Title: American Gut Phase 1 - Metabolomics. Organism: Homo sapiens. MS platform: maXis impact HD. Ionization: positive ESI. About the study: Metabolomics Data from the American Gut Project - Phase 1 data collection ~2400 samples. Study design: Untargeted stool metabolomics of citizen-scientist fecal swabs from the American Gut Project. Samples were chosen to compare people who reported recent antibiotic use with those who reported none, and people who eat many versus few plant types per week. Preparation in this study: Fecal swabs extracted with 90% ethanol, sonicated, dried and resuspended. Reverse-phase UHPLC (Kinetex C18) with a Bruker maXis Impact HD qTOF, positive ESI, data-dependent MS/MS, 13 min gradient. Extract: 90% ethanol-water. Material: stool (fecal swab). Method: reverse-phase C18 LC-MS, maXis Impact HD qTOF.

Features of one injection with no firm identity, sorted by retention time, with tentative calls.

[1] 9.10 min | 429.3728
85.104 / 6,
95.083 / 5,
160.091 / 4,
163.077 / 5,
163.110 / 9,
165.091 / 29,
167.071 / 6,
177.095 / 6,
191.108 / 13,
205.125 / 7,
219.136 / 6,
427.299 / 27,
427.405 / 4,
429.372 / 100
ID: Composition C29H49O2+; not identified further.

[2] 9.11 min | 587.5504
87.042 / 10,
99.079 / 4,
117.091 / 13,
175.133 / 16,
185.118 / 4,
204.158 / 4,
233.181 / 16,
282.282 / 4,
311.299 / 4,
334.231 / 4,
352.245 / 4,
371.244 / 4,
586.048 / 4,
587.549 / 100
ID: Tentative composition C36H72N2NaO2+. Another ion of the same compound would help confirm this.

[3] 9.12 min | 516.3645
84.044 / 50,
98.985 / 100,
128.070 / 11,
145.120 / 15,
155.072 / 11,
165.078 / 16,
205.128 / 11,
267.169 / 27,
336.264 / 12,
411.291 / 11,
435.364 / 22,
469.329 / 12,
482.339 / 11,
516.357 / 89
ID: Fragments with one fitting formula: 128.070 C6H10NO2+, 84.044 C4H6NO+. Commonly read as 84.044 (glutamate or glutamine fragment), though other structures fit.
